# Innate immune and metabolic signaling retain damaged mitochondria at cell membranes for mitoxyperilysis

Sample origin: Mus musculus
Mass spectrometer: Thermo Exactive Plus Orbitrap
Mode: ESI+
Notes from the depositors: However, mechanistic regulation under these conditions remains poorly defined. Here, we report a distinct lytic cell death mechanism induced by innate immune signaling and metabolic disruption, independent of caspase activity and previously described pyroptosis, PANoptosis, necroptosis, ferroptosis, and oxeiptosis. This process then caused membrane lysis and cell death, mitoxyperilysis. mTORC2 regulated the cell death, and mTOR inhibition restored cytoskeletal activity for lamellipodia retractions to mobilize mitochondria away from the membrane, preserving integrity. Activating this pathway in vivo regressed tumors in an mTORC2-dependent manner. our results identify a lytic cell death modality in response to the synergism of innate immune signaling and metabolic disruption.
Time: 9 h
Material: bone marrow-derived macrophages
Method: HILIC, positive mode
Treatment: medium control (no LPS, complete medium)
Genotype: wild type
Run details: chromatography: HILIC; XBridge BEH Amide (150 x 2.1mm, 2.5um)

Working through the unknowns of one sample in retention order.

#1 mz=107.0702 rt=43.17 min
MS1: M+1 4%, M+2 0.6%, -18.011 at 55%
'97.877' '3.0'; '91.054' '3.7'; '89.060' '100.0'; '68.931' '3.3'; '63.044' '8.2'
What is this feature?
[M+H]+ of C4H10O3, probably Diethylene glycol, OCCOCCO. Estimated probability 0.71.
Assigned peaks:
63.044 = C2H7O2+ loss of C2H4O
89.060 = C4H9O2+ loss of H2O
Candidates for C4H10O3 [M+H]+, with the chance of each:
Diethylene glycol, OCCOCCO (71%)
something else (29%)

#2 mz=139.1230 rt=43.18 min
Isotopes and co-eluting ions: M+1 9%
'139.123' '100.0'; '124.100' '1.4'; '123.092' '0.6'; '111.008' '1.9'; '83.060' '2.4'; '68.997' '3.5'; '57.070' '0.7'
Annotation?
Best ion formula, uncertain: C8H15N2+.

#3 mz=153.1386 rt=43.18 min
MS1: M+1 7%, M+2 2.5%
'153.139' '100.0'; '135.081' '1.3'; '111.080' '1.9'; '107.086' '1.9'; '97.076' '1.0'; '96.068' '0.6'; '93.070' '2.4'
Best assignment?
Composition C9H17N2+; not identified further. This scan alone may not settle the call. Estimated probability 0.94.
Assigned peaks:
93.070 = C7H9+ loss of C2H8N2
97.076 = C5H9N2+ loss of C4H8
107.086 = C8H11+ loss of CH6N2
153.139 = precursor

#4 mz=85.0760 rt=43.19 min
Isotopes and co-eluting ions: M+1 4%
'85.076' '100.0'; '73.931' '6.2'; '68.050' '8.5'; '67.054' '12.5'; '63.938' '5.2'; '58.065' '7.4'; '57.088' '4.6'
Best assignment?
Likely formula C4H8N2 ([M+H]+, ion C4H9N2+).

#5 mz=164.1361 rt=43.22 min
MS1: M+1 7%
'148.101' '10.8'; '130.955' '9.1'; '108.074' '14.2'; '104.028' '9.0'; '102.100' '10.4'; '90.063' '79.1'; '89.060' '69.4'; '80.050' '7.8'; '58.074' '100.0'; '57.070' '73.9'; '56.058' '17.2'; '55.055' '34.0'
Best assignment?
Neutral losses: C4H8 to 108.074. No confident formula. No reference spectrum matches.

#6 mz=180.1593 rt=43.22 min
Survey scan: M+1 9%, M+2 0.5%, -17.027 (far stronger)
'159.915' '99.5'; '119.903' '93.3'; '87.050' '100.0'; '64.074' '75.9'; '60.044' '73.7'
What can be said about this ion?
Best ion formula, uncertain: C8H22NO3+.

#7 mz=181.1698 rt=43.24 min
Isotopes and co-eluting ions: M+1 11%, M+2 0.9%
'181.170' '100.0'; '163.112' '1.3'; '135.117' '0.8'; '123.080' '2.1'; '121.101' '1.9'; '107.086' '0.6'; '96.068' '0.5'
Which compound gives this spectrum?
Composition C11H21N2+; not identified further. This scan alone may not settle the call. Estimated probability 0.91.
Assigned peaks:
107.086 = C8H11+ loss of C3H10N2
121.101 = C9H13+ loss of C2H8N2
135.117 = C10H15+ loss of CH6N2
181.170 = precursor

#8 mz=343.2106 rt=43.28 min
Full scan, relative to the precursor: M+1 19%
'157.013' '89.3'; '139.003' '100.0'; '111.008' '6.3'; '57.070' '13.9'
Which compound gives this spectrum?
Tentatively tributyl (Z)-prop-1-ene-1,2,3-tricarboxylate, CCCCOC(=O)C=C(CC(=O)OCCCC)C(=O)OCCCC or a related isomer (C18H30O6, [M+H]+). Class: Carboxylic acids and derivatives. Estimated probability 0.53.
Assigned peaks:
57.070 = C4H9+
111.008 = C5H3O3+
157.013 = C6H5O5+ loss of C12H26O
